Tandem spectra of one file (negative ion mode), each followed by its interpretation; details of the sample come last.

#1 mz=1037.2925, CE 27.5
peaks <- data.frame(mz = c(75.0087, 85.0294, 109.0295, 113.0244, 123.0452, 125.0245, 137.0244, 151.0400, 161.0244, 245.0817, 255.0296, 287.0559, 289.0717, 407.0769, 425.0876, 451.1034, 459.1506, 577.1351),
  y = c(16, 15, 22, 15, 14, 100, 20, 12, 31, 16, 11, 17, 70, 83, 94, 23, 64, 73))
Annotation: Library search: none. No confident formula. Small ions: 125.0245 C6H5O3-, 123.0452 C7H7O2-, 113.0244 C5H5O3-, 109.0295 C6H5O2-, 85.0294 C4H5O2-, 75.0087 C2H3O3-. Commonly read as 113.0244 (hexuronic acid or hexose fragment), though other structures fit.

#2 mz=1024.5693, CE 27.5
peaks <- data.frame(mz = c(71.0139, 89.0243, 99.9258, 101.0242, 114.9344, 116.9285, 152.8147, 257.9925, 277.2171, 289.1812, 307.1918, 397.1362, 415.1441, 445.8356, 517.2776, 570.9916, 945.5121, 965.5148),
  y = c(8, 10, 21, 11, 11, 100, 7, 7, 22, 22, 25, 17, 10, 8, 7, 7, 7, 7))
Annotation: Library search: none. No confident formula. Small ions: 101.0242 C4H5O3-, 89.0243 C3H5O3-, 71.0139 C3H3O2-.

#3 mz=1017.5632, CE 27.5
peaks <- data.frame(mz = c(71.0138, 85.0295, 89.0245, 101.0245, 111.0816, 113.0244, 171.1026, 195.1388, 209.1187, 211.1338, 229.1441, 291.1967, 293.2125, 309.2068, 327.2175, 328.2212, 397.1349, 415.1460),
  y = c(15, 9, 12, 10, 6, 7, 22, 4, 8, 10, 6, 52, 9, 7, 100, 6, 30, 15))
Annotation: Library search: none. No confident formula. Small ions: 171.1026 C9H15O3-, 113.0244 C5H5O3-, 111.0816 C7H11O-, 101.0245 C4H5O3-, 89.0245 C3H5O3-, 85.0295 C4H5O2-, 71.0138 C3H3O2-.

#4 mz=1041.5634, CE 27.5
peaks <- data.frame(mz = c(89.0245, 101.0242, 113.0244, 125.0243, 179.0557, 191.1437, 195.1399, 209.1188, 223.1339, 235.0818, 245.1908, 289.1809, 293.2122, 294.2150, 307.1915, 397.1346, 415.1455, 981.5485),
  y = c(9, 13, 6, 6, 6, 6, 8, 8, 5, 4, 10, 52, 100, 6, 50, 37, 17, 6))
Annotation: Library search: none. No confident formula. Small ions: 125.0243 C6H5O3-, 113.0244 C5H5O3-, 101.0242 C4H5O3-, 89.0245 C3H5O3-.

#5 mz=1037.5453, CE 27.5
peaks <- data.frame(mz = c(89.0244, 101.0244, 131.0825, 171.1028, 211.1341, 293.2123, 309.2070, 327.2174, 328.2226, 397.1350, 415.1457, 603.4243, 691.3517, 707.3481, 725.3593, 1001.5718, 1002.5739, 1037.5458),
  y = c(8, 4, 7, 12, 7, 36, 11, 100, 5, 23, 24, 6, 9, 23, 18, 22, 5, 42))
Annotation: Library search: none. No confident formula. Losses from the precursor: HCl to 1001.5718. Small ions: 171.1028 C9H15O3-, 131.0825 C5H11N2O2-, 89.0244 C3H5O3-.

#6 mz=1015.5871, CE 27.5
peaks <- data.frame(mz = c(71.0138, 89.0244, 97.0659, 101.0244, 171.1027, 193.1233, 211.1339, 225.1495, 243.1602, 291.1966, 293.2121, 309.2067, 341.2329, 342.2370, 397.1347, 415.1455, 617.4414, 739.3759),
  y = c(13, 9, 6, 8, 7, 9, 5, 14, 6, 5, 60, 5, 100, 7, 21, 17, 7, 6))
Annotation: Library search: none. No confident formula. Small ions: 171.1027 C9H15O3-, 101.0244 C4H5O3-, 97.0659 C6H9O-, 89.0244 C3H5O3-, 71.0138 C3H3O2-.

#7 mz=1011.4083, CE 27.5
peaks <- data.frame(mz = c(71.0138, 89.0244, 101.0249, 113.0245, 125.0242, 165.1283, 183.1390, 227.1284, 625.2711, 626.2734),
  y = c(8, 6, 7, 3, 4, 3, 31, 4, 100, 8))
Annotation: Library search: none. No confident formula. Small ions: 101.0249 C4H5O3-, 89.0244 C3H5O3-, 71.0138 C3H3O2-.

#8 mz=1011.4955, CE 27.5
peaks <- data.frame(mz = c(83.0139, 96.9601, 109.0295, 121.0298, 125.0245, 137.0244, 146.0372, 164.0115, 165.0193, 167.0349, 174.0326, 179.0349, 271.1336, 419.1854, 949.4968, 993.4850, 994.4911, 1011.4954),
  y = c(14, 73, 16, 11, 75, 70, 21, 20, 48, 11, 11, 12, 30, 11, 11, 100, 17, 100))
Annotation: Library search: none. No confident formula. Losses from the precursor: H2O to 993.4850. Small ions: 125.0245 C6H5O3-, 109.0295 C6H5O2-, 83.0139 C4H3O2-.

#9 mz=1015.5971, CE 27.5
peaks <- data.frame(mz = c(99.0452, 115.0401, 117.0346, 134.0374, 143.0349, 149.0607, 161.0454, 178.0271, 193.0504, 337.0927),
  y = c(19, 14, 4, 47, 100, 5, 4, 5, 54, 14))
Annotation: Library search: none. No confident formula. Small ions: 115.0401 C5H7O3-, 99.0452 C5H7O2-.

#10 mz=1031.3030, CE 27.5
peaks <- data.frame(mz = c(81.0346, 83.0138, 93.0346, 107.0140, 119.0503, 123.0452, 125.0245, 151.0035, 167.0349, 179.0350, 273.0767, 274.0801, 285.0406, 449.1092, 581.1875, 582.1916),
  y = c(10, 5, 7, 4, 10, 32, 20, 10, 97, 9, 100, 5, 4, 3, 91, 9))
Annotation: Tentative composition C48H55O25-. (p = 0.59).
Peak assignments: 81.0346: C5H5O-; 83.0138: C4H3O2-; 93.0346: C6H5O-; 119.0503: C8H7O-; 123.0452: C7H7O2-; 125.0245: C6H5O3-; 167.0349: C8H7O4-; 179.0350: C9H7O4-; 273.0767: C15H13O5-; 581.1875: C27H33O14-

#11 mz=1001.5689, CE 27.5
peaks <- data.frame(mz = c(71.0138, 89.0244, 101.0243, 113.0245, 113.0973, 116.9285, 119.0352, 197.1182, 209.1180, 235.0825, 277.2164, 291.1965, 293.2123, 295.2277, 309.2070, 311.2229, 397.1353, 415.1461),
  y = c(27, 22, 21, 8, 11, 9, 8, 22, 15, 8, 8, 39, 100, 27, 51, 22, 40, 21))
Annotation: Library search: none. No confident formula. Small ions: 119.0352 C4H7O4-, 113.0973 C7H13O-, 113.0245 C5H5O3-, 101.0243 C4H5O3-, 89.0244 C3H5O3-, 71.0138 C3H3O2-. Commonly read as 89.0244 (lactate), though other structures fit.

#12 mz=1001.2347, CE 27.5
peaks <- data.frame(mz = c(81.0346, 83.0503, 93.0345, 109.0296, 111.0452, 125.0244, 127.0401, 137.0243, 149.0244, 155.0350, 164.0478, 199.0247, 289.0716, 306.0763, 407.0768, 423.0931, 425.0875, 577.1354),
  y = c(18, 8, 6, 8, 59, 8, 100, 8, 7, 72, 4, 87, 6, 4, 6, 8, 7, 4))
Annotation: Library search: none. No confident formula. Small ions: 155.0350 C7H7O4-, 127.0401 C6H7O3-, 125.0244 C6H5O3-, 111.0452 C6H7O2-, 109.0296 C6H5O2-, 93.0345 C6H5O-, 83.0503 C5H7O-, 81.0346 C5H5O-.

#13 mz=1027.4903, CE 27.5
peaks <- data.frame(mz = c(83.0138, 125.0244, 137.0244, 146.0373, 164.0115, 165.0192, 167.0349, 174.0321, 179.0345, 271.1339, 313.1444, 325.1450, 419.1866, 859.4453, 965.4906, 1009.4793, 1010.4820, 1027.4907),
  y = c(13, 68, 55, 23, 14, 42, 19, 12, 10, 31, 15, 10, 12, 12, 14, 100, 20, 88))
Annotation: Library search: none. No confident formula. Losses from the precursor: H2O to 1009.4793. Small ions: 125.0244 C6H5O3-, 83.0138 C4H3O2-.

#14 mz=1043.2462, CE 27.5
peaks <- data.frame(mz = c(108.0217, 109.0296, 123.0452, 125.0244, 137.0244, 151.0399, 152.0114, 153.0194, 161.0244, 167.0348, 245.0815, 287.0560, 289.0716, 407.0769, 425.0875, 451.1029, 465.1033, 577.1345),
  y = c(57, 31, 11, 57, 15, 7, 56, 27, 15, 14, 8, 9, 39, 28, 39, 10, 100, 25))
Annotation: Tentative composition C51H47O24-. Likely class: Flavonoids. (p = 0.59).
Peak assignments: 108.0217: C6H4O2-•; 109.0296: C6H5O2-; 123.0452: C7H7O2-; 125.0244: C6H5O3-; 137.0244: C7H5O3-; 151.0399: C8H7O3-; 152.0114: C7H4O4-•; 153.0194: C7H5O4-; 161.0244: C9H5O3-; 167.0348: C8H7O4-; 245.0815: C14H13O4-; 287.0560: C15H11O6-; 289.0716: C15H13O6-; 407.0769: C22H15O8-; 425.0875: C22H17O9-; 451.1029: C24H19O9-; 465.1033: C21H21O12-; 577.1345: C30H25O12-

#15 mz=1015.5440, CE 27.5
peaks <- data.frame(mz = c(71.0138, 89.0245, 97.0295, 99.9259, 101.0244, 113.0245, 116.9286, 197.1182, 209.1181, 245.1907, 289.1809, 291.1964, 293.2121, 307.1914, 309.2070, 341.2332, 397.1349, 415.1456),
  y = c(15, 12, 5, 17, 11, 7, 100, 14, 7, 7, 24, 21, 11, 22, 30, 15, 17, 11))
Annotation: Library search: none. No confident formula. Small ions: 113.0245 C5H5O3-, 101.0244 C4H5O3-, 97.0295 C5H5O2-, 89.0245 C3H5O3-, 71.0138 C3H3O2-.

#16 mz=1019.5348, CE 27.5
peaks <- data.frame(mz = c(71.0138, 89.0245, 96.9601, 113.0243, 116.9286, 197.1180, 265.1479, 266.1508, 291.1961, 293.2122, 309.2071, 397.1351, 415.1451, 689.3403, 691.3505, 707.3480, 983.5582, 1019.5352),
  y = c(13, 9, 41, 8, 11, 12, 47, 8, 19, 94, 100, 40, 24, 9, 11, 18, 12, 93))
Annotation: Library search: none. No confident formula. Losses from the precursor: HCl to 983.5582. Small ions: 113.0243 C5H5O3-, 89.0245 C3H5O3-, 71.0138 C3H3O2-.

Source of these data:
Species named by the depositors: Saraca dives
MS platform: Q Exactive
Data set: Reference metabolome of Saraca dives, several tissues, redundant spectra removed
